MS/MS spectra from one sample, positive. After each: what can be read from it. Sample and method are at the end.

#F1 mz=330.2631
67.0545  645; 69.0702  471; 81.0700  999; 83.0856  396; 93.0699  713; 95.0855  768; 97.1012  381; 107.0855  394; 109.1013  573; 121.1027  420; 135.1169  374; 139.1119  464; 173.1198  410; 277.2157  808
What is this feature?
The ion is C18H36NO4+. This scan alone may not settle the call. tR 298 s.
Peak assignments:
- 277.2157 C18H29O2+ (2 H2O + NH3 lost)
- 173.1198 C12H15N+•
- 139.1119 C9H15O+ (C9H21NO3 lost)
- 135.1169 C10H15+ (C8H21NO4 lost)
- 109.1013 C8H13+
- 107.0855 C8H11+
- 97.1012 C7H13+
- 95.0855 C7H11+
- 93.0699 C7H9+
- 83.0856 C6H11+
- 81.0700 C6H9+
- 69.0702 C5H9+
- 67.0545 C5H7+

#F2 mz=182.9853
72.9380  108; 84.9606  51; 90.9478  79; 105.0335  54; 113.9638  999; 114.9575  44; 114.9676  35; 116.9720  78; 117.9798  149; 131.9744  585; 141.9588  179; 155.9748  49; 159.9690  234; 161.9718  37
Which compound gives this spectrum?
Likely inorganic or metal-containing ion. tR 298 s.

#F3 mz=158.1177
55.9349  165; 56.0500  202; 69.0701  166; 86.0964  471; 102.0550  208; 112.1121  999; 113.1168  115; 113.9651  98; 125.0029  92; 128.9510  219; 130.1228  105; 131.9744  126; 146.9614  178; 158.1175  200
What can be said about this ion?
C8H16NO2+; most likely C8H15NO2 as [M+H]+. No structure assigned. tR 298 s.
Structure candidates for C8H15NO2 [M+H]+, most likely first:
- 2-methyl-4-(2-methylpropyl)-1,3-oxazolidin-5-one, CC(C)CC1NC(C)OC1=O (0.09)
- 2-(ethenylamino)-4-methylpentanoic acid, C=CNC(CC(C)C)C(=O)O (0.05)
- not listed (0.86)
Peak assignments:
- 158.1175 C8H16NO2+ (precursor)
- 130.1228 C7H16NO+ (CO lost)
- 112.1121 C7H14N+ (CH2O2 lost)
- 102.0550 C4H8NO2+ (C4H8 lost)
- 86.0964 C5H12N+ (C3H4O2 lost)
- 69.0701 C5H9+ (C3H7NO2 lost)
- 56.0500 C3H6N+ (C5H10O2 lost)

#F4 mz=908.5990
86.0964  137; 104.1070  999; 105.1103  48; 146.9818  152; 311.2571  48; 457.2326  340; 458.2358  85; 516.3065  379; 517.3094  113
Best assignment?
Ion formula probably C52H82N3O10+. This ion alone may not settle the call. tR 301 s.
Peak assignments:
- 516.3065 C28H42N3O6+
- 457.2326 C25H33N2O6+
- 311.2571 C19H35O3+
- 104.1070 C5H14NO+
- 86.0964 C5H12N+

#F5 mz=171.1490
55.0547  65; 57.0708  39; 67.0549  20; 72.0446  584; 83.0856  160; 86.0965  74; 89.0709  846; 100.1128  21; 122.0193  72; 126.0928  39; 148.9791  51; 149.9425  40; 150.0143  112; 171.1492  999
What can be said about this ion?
[M+H]+ of C9H18N2O; best candidate, uncertain: 3-Cyclohexyl-1,1-dimethylurea, CN(C)C(=O)NC1CCCCC1. tR 303 s.
Structure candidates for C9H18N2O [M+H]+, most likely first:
- 3-Cyclohexyl-1,1-dimethylurea, CN(C)C(=O)NC1CCCCC1 (0.62)
- not listed (0.38)
Peak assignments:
- 171.1492 C9H19N2O+ (precursor)
- 89.0709 C3H9N2O+ (C6H10 lost)
- 86.0965 C5H12N+ (C4H7NO lost)
- 83.0856 C6H11+ (C3H8N2O lost)
- 72.0446 C3H6NO+ (C6H13N lost)
- 57.0708 C4H9+ (C5H10N2O lost)
- 55.0547 C4H7+ (C5H12N2O lost)

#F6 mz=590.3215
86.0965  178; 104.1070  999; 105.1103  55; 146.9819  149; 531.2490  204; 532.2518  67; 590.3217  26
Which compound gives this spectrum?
A weak lead: LPC 22:6, C30H50NO7P, [M+Na]+. tR 307 s.
Peak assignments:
- 590.3217 C30H50NNaO7P+ (precursor)
- 531.2490 C27H41NaO7P+ (C3H9N lost)
- 146.9819 C2H5NaO4P+
- 104.1070 C5H14NO+
- 86.0965 C5H12N+

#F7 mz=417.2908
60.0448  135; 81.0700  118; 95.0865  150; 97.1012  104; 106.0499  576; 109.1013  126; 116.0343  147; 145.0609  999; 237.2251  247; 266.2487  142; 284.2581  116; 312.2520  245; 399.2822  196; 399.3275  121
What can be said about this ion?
Neutral losses: H2O to 399.2822. Fragments with one fitting formula: 116.0343 C4H6NO3+, 109.1013 C8H13+, 106.0499 C3H8NO3+, 97.1012 C7H13+, 95.0865 C7H11+, 81.0700 C6H9+, 60.0448 C2H6NO+. tR 309 s.

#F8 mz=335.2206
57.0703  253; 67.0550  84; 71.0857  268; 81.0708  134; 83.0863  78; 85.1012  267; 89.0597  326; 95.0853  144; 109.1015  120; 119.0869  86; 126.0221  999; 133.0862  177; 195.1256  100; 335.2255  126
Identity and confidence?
The ion is C20H31O4+. This scan alone may not settle the call. tR 309 s.
Structure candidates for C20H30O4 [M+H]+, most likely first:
- CC1(C(=O)O)CCCC2(C)C3CC4OC(C)(C)C4(O)C=C3CCC12 (0.06)
- CC(C)C1=CC23CCC4C(C)(C(=O)O)CCCC4(C)C2CC1OO3 (0.03)
- 9,13-Epidioxy-8(14)-abieten-18-oic acid, CC(C)C12C=C3CCC4C(C)(C(=O)O)CCCC4(C)C3(CC1)OO2 (0.03)
- not listed (0.88)
Peak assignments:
- 335.2255 C20H31O4+ (precursor)
- 109.1015 C8H13+
- 95.0853 C7H11+
- 85.1012 C6H13+
- 83.0863 C6H11+
- 81.0708 C6H9+
- 71.0857 C5H11+
- 67.0550 C5H7+
- 57.0703 C4H9+

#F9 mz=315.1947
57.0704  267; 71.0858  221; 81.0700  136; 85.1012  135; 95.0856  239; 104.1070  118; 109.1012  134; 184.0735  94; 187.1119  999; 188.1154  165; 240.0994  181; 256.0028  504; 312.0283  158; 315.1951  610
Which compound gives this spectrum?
[M+H]+ of C20H26O3; best candidate, uncertain: CC(C)c1ccc2c(c1)C(=O)CC1C(C)(C(=O)O)CCCC21C. Class: Prenol lipids. tR 310 s.
Structure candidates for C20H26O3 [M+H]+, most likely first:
- CC(C)c1ccc2c(c1)C(=O)CC1C(C)(C(=O)O)CCCC21C (0.52)
- CC(C)c1ccc2c(c1)C(=O)CC1C(C)(OC=O)CCCC21C (0.08)
- CC(C)c1ccc2c(c1)C(=O)CC1(C)C(C(=O)O)CCCC21C (0.05)
- not listed (0.35)
Peak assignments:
- 315.1951 C20H27O3+ (precursor)
- 187.1119 C13H15O+ (C7H12O2 lost)
- 109.1012 C8H13+
- 95.0856 C7H11+
- 85.1012 C6H13+
- 81.0700 C6H9+
- 71.0858 C5H11+
- 57.0704 C4H9+

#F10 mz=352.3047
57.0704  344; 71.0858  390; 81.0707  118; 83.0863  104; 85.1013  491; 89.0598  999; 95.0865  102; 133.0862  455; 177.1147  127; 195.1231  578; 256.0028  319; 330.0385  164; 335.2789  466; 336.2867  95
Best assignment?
[M+NH4]+ of C18H38O5; a weak lead is 2-[2-[2-(2-decoxyethoxy)ethoxy]ethoxy]ethanol, CCCCCCCCCCOCCOCCOCCOCCO or something close to it. tR 310 s.
Structure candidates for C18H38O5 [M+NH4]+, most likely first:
- 2-[2-[2-(2-decoxyethoxy)ethoxy]ethoxy]ethanol, CCCCCCCCCCOCCOCCOCCOCCO (0.61)
- 2-[2-[2-[2-(8-methylnonoxy)ethoxy]ethoxy]ethoxy]ethanol, CC(C)CCCCCCCOCCOCCOCCOCCO (0.03)
- not listed (0.36)
Peak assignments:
- 335.2789 C18H39O5+ (NH3 lost)
- 195.1231 C8H19O5+ (C10H23N lost)
- 95.0865 C7H11+
- 85.1013 C6H13+
- 83.0863 C6H11+
- 81.0707 C6H9+
- 71.0858 C5H11+
- 57.0704 C4H9+

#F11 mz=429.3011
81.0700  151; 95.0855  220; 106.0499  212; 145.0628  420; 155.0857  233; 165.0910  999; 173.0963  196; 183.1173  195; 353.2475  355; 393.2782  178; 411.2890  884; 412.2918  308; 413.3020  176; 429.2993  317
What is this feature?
Ion formula probably C27H41O4+. tR 313 s.
Peak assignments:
- 429.2993 C27H41O4+ (precursor)
- 411.2890 C27H39O3+ (H2O lost)
- 393.2782 C27H37O2+ (2 H2O lost)
- 353.2475 C24H33O2+ (C3H8O2 lost)
- 183.1173 C14H15+
- 173.0963 C12H13O+
- 165.0910 C10H13O2+
- 155.0857 C12H11+
- 95.0855 C7H11+
- 81.0700 C6H9+

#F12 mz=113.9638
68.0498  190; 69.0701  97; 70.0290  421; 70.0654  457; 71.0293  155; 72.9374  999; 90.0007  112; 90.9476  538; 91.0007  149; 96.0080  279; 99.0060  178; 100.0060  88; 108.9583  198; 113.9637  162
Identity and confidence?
Likely iron adduct ion: FeC2H4NO+. tR 316 s.

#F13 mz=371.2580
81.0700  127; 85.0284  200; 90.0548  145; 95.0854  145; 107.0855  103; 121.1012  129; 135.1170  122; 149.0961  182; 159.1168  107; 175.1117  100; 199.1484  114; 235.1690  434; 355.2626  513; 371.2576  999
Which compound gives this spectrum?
The ion is C24H35O3+. Class: Steroids and steroid derivatives. tR 316 s.
Peak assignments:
- 371.2576 C24H35O3+ (precursor)
- 235.1690 C15H23O2+ (C9H12O lost)
- 199.1484 C15H19+ (C9H16O3 lost)
- 175.1117 C12H15O+ (C12H20O2 lost)
- 159.1168 C12H15+
- 149.0961 C10H13O+
- 135.1170 C10H15+
- 121.1012 C9H13+
- 107.0855 C8H11+
- 95.0854 C7H11+
- 85.0284 C4H5O2+
- 81.0700 C6H9+

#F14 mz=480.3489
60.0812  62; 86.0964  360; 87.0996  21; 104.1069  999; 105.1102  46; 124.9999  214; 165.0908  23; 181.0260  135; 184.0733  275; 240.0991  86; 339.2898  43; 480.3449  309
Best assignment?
Fragments with one fitting formula: 104.1069 C5H14NO+, 86.0964 C5H12N+, 60.0812 C3H10N+. tR 317 s.

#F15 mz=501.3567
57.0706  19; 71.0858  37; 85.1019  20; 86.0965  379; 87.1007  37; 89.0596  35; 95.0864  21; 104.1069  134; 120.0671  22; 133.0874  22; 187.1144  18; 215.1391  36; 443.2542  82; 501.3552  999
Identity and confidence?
Fragments with one fitting formula: 104.1069 C5H14NO+, 95.0864 C7H11+, 89.0596 C4H9O2+, 86.0965 C5H12N+, 85.1019 C6H13+, 71.0858 C5H11+, 57.0706 C4H9+. tR 319 s.

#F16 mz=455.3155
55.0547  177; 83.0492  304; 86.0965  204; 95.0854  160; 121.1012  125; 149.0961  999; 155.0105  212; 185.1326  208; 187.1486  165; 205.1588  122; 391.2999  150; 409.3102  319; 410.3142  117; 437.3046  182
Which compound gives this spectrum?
Neutral losses: H2O to 437.3046, CH2O2 to 409.3102, CH2O2 + H2O to 391.2999. Fragments with one fitting formula: 121.1012 C9H13+, 95.0854 C7H11+, 86.0965 C5H12N+, 55.0547 C4H7+. tR 320 s.

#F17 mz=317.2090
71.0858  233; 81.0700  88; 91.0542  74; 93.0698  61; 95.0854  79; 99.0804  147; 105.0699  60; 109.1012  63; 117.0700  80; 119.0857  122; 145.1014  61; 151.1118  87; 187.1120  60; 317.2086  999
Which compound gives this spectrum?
C18H30NaO3+; most likely C18H30O3 as [M+Na]+. No structure assigned. tR 320 s.
Peak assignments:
- 317.2086 C18H30NaO3+ (precursor)
- 151.1118 C10H15O+ (C8H15NaO2 lost)
- 145.1014 C11H13+ (C7H17NaO3 lost)
- 119.0857 C9H11+ (C9H19NaO3 lost)
- 117.0700 C9H9+
- 109.1012 C8H13+
- 105.0699 C8H9+
- 99.0804 C6H11O+
- 95.0854 C7H11+
- 93.0698 C7H9+
- 91.0542 C7H7+
- 81.0700 C6H9+
- 71.0858 C5H11+

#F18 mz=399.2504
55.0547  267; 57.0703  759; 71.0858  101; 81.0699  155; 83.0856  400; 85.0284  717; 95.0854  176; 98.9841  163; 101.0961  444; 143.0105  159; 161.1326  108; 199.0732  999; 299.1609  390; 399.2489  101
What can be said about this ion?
Likely Tri(butoxyethyl)phosphate, CCCCOCCOP(=O)(OCCOCCCC)OCCOCCCC (C18H39O7P, [M+H]+). tR 321 s.
Structure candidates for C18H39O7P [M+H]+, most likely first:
- Tri(butoxyethyl)phosphate, CCCCOCCOP(=O)(OCCOCCCC)OCCOCCCC (0.85)
- not listed (0.15)
Peak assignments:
- 399.2489 C18H40O7P+ (precursor)
- 299.1609 C12H28O6P+ (C6H12O lost)
- 199.0732 C6H16O5P+
- 161.1326 C12H17+
- 143.0105 C2H8O5P+
- 101.0961 C6H13O+
- 98.9841 H4O4P+
- 95.0854 C7H11+
- 85.0284 C4H5O2+
- 83.0856 C6H11+
- 81.0699 C6H9+
- 71.0858 C5H11+
- 57.0703 C4H9+
- 55.0547 C4H7+

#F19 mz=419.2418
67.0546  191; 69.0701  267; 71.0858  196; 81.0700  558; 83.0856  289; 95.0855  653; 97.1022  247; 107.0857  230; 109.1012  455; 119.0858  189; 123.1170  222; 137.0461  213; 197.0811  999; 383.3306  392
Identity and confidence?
Fragments with one fitting formula: 123.1170 C9H15+, 119.0858 C9H11+, 109.1012 C8H13+, 107.0857 C8H11+, 97.1022 C7H13+, 95.0855 C7H11+, 83.0856 C6H11+, 81.0700 C6H9+, 71.0858 C5H11+, 69.0701 C5H9+, 67.0546 C5H7+. tR 323 s.

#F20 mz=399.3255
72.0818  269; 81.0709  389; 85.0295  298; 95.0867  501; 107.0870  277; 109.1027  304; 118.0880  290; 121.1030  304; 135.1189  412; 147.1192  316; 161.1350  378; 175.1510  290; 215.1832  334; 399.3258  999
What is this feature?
Ion formula probably C27H43O2+. This scan alone may not settle the call. Much of the strong signal is not assigned to this ion. tR 323 s.

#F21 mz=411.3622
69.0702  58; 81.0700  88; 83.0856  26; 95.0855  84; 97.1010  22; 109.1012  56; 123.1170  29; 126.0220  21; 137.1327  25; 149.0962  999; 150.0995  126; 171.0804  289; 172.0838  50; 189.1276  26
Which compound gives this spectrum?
Ion formula probably C29H47O+. tR 324 s.
Structure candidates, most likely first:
- CC(C)=CCCC(C)CCCC(C)=CCCC1(C)CCc2cc(C)c(C)c(C)c2O1 as [M+H]+ (0.07)
- CC(C)=CCCC(C)=CCCC(C)CCCC1(C)CCc2c(C)cc(C)c(C)c2O1 as [M+H]+ (in silico) (0.04)
- CC(C)=CCCC(C)CCCC(C)CCCC1(C)CCc2c(C)c(O)c(C)c(C)c2O1 as [M+H-H2O]+ (0.03)
- not listed (0.86)
Peak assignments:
- 171.0804 C12H11O+
- 149.0962 C10H13O+
- 109.1012 C8H13+
- 95.0855 C7H11+
- 81.0700 C6H9+
- 69.0702 C5H9+

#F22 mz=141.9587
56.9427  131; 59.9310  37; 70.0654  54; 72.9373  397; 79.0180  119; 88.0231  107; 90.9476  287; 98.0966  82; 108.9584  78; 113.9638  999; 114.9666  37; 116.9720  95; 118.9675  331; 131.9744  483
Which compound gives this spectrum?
Likely inorganic or metal-containing ion. tR 324 s.

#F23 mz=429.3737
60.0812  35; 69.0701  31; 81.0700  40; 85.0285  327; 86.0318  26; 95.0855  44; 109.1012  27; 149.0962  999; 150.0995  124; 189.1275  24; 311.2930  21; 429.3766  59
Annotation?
C29H49O2+; most likely C29H48O2 as [M+H]+. No structure assigned. tR 324 s.
Structure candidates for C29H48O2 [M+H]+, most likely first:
- CC(=CCCC(C)CCCC1(C)CCc2c(C)c(O)c(C)c(C)c2O1)CCCC(C)C (0.10)
- Cc1cc(C)c2c(c1C)OC(C)(CCCC(C)CCCC(C)CCCC1(C)CO1)CC2 (in silico) (0.03)
- not listed (0.87)
Peak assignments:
- 429.3766 C29H49O2+ (precursor)
- 149.0962 C10H13O+
- 95.0855 C7H11+
- 85.0285 C4H5O2+

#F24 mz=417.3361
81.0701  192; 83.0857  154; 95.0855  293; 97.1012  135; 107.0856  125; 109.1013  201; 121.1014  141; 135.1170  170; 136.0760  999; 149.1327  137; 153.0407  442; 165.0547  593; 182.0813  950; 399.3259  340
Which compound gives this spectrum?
The ion is C27H45O3+. Class: Steroids and steroid derivatives. tR 324 s.
Structure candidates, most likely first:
- Calcitriol, C=C1C(=CC=C2CCCC3(C)C2CCC3C(C)CCCC(C)(C)O)CC(O)CC1O as [M+H]+ (0.07)
- 3-hydroxy-5-cholestenoic acid, CC(CCCC(C)C1CCC2C3CC=C4CC(O)CCC4(C)C3CCC12C)C(=O)O as [M+H]+ (0.06)
- CC(CCC(O)C(C)C(=O)O)C1CCC2C3CCC4CC(O)CCC4(C)C3CCC12C as [M+H-H2O]+ (0.03)
- not listed (0.84)
Peak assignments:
- 399.3259 C27H43O2+ (H2O lost)
- 165.0547 C9H9O3+
- 149.1327 C11H17+
- 135.1170 C10H15+
- 121.1014 C9H13+
- 109.1013 C8H13+
- 107.0856 C8H11+
- 97.1012 C7H13+
- 95.0855 C7H11+
- 83.0857 C6H11+
- 81.0701 C6H9+

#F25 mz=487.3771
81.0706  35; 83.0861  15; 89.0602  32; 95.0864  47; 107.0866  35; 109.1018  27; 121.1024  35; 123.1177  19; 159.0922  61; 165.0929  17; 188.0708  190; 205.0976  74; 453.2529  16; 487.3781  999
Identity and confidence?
Fragments with one fitting formula: 123.1177 C9H15+, 121.1024 C9H13+, 109.1018 C8H13+, 107.0866 C8H11+, 95.0864 C7H11+, 89.0602 C4H9O2+, 83.0861 C6H11+, 81.0706 C6H9+. tR 324 s.

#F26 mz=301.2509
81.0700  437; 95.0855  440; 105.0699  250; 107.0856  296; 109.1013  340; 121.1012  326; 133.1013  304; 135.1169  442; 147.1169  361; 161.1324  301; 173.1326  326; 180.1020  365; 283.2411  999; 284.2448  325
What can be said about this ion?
Neutral losses: H2O to 283.2411. Fragments with one fitting formula: 173.1326 C13H17+, 161.1324 C12H17+, 147.1169 C11H15+, 135.1169 C10H15+, 133.1013 C10H13+, 121.1012 C9H13+, 109.1013 C8H13+, 107.0856 C8H11+, 105.0699 C8H9+, 95.0855 C7H11+, 81.0700 C6H9+. tR 325 s.

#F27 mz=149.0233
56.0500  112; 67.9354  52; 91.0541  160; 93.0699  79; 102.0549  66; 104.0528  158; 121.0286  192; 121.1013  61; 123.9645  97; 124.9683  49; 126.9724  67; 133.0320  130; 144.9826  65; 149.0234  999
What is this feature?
Ion formula probably C8H5O3+. tR 325 s.

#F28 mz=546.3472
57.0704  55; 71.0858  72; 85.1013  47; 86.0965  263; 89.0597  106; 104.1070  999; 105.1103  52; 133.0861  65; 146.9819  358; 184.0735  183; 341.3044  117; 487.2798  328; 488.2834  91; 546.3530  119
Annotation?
Fragments with one fitting formula: 104.1070 C5H14NO+, 89.0597 C4H9O2+, 86.0965 C5H12N+, 71.0858 C5H11+, 57.0704 C4H9+. tR 326 s.

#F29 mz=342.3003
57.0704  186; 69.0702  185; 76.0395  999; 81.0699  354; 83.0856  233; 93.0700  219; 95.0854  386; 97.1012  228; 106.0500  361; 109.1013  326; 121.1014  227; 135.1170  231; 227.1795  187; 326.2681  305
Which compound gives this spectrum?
[M+H]+ of C20H39NO3; probably N-octadecanoyl-glycine, CCCCCCCCCCCCCCCCCC(=O)NCC(=O)O or a near isomer. tR 327 s.
Structure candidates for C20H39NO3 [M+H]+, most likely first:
- N-octadecanoyl-glycine, CCCCCCCCCCCCCCCCCC(=O)NCC(=O)O (0.48)
- N-(2-hydroxyacetyl)octadecanamide, CCCCCCCCCCCCCCCCCC(=O)NC(=O)CO (0.04)
- not listed (0.48)
Peak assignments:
- 326.2681 C19H36NO3+ (CH4 lost)
- 135.1170 C10H15+
- 121.1014 C9H13+
- 109.1013 C8H13+
- 106.0500 C3H8NO3+
- 97.1012 C7H13+
- 95.0854 C7H11+
- 93.0700 C7H9+
- 83.0856 C6H11+
- 81.0699 C6H9+
- 76.0395 C2H6NO2+
- 69.0702 C5H9+
- 57.0704 C4H9+

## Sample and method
Organism: Mus musculus
MS platform: Q-Exactive
Preparation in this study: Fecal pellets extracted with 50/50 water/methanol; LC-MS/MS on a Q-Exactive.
Run details: time: collection 3; extract: 50/50 water/methanol; treatment: intermittent hypoxia (IHH); cage: 10; dose: 4 weeks; setting: In chamber; latitude and longitude as deposited: 32.84 N, 117.26 W; medium: high-fat diet; material: feces; genotype: LDLR knockout
Dataset: Mouse Fecal Metabolites
